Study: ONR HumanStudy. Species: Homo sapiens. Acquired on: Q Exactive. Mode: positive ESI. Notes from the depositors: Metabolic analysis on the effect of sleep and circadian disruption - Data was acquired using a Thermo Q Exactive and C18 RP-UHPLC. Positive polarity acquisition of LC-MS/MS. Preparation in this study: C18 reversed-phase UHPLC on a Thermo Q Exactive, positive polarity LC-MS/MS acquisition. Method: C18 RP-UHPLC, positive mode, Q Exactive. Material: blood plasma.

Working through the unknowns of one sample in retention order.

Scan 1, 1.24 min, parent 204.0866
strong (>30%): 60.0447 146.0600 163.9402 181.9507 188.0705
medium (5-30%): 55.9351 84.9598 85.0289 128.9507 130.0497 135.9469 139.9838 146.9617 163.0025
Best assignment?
Best ion formula, uncertain: C8H14NO5+. This spectrum alone may not be enough to confirm it. Some main peaks are unassigned, so the spectrum may be mixed.

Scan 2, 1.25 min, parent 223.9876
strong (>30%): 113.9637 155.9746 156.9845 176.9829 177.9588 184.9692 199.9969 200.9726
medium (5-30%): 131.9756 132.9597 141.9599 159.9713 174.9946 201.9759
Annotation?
Likely inorganic or metal-containing ion.

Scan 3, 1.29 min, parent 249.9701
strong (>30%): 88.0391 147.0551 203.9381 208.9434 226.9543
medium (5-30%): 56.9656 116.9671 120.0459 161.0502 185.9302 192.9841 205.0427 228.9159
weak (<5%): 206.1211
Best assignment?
Likely inorganic or metal-containing ion.

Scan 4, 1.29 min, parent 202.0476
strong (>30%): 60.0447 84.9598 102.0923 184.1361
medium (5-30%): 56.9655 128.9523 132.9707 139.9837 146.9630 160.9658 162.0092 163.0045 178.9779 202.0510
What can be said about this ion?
The ion is C9H9NNaO3+. Another ion of the same compound would help confirm this. Some main peaks are unassigned, so the spectrum may be mixed.

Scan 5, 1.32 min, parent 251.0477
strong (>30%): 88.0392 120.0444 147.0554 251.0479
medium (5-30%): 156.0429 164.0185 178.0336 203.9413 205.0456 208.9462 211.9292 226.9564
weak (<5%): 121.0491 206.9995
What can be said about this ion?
Best ion formula, uncertain: C11H11N2O3S+.
Possible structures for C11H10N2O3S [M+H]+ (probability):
  O=C(O)C1CSC(c2nc3ccccc3o2)N1 (in silico), p=0.09
  O=C(O)C1CSC2Nc3ccccc3C(=O)N21 (in silico), p=0.05
  none of these, p=0.86
Peak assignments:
  251.0479 = C11H11N2O3S+ precursor
  147.0554 = C8H7N2O+ loss of C3H4O2S
  120.0444 = C7H6NO+ loss of C4H5NO2S
  88.0392 = C3H6NO2+ loss of C8H5NOS

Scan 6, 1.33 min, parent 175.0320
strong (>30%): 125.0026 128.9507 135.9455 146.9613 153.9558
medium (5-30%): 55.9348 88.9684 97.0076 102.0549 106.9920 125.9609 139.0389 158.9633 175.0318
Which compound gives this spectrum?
Unknown.

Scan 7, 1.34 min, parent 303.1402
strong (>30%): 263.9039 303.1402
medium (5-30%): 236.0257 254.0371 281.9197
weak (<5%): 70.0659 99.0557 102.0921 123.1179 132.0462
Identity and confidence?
By mass alone: 102.0921 C5H12NO+, 99.0557 C4H7N2O+, 70.0659 C4H8N+.

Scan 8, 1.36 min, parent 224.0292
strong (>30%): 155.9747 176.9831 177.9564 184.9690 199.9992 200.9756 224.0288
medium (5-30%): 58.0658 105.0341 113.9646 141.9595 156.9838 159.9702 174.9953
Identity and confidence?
Likely inorganic or metal-containing ion.

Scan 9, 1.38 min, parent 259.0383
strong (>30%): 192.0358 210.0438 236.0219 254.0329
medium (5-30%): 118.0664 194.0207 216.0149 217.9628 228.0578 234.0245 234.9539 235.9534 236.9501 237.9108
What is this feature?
Likely iron adduct ion: FeC11H16O2Na+.

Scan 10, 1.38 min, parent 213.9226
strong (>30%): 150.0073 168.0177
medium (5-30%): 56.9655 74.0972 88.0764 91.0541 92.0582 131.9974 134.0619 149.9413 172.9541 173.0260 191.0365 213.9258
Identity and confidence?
Likely inorganic or metal-containing ion. A better scan would help confirm this.

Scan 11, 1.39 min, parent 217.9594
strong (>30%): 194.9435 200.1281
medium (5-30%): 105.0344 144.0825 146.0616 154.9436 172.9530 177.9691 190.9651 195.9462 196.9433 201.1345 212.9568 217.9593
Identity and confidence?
Likely inorganic or metal-containing ion.

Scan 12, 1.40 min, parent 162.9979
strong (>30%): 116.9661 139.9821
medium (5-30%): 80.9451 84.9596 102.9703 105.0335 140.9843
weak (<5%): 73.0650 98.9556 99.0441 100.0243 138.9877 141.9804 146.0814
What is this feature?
Likely inorganic or metal-containing ion. A better scan would help confirm this.

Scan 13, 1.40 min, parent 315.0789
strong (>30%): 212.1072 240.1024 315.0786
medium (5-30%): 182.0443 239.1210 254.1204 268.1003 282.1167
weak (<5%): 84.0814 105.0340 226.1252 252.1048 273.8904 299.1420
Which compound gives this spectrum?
Best ion formula, uncertain: C10H16N2NaO8+. A better scan would help confirm this.

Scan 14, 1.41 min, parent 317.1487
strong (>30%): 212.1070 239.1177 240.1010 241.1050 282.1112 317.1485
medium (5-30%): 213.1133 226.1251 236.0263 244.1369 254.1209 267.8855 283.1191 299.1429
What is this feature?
Best ion formula, uncertain: C17H21N2O4+.
Peak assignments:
  317.1485 = C17H21N2O4+ precursor
  282.1112 = C17H16NO3+ loss of H2O + NH3
  240.1010 = C15H14NO2+ loss of C2H7NO2
  239.1177 = C15H15N2O+ loss of C2H6O3
  212.1070 = C14H14NO+ loss of C3H7NO3

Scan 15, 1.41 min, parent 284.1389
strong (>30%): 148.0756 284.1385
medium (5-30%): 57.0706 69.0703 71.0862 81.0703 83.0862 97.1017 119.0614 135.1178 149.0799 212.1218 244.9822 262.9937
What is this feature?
The ion is C16H18N3O2+. A better scan would help confirm this.
Peak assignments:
  284.1385 = C16H18N3O2+ precursor
  148.0756 = C9H10NO+ loss of C7H8N2O
  97.1017 = C7H13+ loss of C9H5N3O2
  83.0862 = C6H11+
  81.0703 = C6H9+
  71.0862 = C5H11+
  69.0703 = C5H9+
  57.0706 = C4H9+

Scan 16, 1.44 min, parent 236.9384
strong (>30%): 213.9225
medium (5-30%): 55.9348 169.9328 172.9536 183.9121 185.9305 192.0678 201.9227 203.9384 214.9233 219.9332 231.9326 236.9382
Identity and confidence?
Likely inorganic or metal-containing ion.

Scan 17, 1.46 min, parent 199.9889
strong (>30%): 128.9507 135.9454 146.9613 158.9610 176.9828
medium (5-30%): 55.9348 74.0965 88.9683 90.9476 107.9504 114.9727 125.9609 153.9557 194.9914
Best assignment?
Likely inorganic or metal-containing ion.

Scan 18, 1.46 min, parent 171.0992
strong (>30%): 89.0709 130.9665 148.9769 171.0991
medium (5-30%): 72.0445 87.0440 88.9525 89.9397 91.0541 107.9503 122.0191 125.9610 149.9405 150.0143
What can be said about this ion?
No annotation.

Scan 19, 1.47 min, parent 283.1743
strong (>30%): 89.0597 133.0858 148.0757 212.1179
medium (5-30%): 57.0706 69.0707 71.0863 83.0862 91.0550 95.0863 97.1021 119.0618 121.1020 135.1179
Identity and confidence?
[M+H]+ of C12H26O7, probably Hexaethylene glycol, OCCOCCOCCOCCOCCOCCO. A better scan would help confirm this.
Possible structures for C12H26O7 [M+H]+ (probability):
  Hexaethylene glycol, OCCOCCOCCOCCOCCOCCO, p=0.78
  none of these, p=0.22
Peak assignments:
  133.0858 = C6H13O3+ loss of C6H14O4
  121.1020 = C9H13+ loss of C3H14O7
  97.1021 = C7H13+ loss of C5H14O7
  95.0863 = C7H11+ loss of C5H16O7
  91.0550 = C7H7+ loss of C5H20O7
  89.0597 = C4H9O2+ loss of C8H18O5
  83.0862 = C6H11+
  71.0863 = C5H11+
  69.0707 = C5H9+
  57.0706 = C4H9+

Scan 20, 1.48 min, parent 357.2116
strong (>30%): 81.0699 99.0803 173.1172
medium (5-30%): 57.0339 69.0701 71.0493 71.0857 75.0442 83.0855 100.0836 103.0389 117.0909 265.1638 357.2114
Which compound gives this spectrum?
Tentatively CCC(COCC(O)CO)(COCC(O)CO)COCC(O)CO (C15H32O9, [M+H]+).
Possible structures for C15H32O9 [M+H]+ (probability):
  CCC(COCC(O)CO)(COCC(O)CO)COCC(O)CO, p=0.54
  3-[5,6-bis(2,3-dihydroxypropoxy)hexoxy]propane-1,2-diol, OCC(O)COCCCCC(COCC(O)CO)OCC(O)CO, p=0.04
  CCC(COC(CO)CO)(COC(CO)CO)COC(CO)CO (in silico), p=0.04
  none of these, p=0.38
Peak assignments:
  357.2114 = C15H33O9+ precursor
  265.1638 = C12H25O6+ loss of C3H8O3
  173.1172 = C9H17O3+ loss of C6H16O6
  117.0909 = C6H13O2+
  103.0389 = C4H7O3+
  99.0803 = C6H11O+
  83.0855 = C6H11+
  81.0699 = C6H9+
  75.0442 = C3H7O2+
  71.0857 = C5H11+
  71.0493 = C4H7O+
  69.0701 = C5H9+
  57.0339 = C3H5O+

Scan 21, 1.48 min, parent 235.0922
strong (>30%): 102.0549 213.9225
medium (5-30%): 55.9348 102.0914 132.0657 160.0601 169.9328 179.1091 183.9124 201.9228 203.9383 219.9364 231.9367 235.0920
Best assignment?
The ion is C8H15N2O6+. Some main peaks are unassigned, so the spectrum may be mixed.

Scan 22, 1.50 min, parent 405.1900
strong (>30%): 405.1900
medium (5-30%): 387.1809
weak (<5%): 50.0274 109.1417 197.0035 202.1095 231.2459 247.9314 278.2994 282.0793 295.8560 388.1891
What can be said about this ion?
Best ion formula, uncertain: C22H29O7+.
Possible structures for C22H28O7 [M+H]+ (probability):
  COc1cccc(OC)c1C(O)c1c(OC)cc(C(=O)O)c(C(C)(C)C)c1OC, p=0.11
  none of these, p=0.89
Peak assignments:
  405.1900 = C22H29O7+ precursor
  388.1891 = C22H28O6+•
  387.1809 = C22H27O6+ loss of H2O

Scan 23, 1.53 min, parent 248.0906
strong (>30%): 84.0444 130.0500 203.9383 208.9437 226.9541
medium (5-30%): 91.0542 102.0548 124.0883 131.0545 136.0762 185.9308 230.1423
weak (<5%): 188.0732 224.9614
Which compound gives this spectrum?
Best ion formula, uncertain: C13H14NO4+.

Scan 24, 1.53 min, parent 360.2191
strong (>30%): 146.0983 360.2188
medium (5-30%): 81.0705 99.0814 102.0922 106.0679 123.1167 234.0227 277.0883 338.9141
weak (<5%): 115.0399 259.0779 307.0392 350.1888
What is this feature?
By mass alone: 123.1167 C9H15+, 102.0922 C5H12NO+, 81.0705 C6H9+.

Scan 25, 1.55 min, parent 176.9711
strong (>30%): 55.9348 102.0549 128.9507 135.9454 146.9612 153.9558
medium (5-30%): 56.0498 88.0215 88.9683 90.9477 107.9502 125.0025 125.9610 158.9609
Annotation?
Likely inorganic or metal-containing ion.

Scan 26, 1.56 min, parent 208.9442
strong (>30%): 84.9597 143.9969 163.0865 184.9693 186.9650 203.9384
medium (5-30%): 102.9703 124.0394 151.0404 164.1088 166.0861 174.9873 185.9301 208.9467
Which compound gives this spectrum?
Likely inorganic or metal-containing ion.

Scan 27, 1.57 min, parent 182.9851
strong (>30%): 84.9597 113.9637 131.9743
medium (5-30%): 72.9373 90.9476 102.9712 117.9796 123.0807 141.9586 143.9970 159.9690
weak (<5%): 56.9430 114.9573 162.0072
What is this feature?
Likely inorganic or metal-containing ion.

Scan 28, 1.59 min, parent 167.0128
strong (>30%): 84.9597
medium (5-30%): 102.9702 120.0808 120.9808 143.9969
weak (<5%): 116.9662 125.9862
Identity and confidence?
Likely inorganic or metal-containing ion.

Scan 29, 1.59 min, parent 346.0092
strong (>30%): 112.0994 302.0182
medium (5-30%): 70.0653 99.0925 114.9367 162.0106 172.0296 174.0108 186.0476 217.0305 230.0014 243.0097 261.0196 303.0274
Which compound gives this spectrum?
Losses from the precursor: CO2 to 302.0182. By mass alone: 99.0925 C5H11N2+, 70.0653 C4H8N+. Often a marker: 70.0653 (proline immonium); isomers are possible.
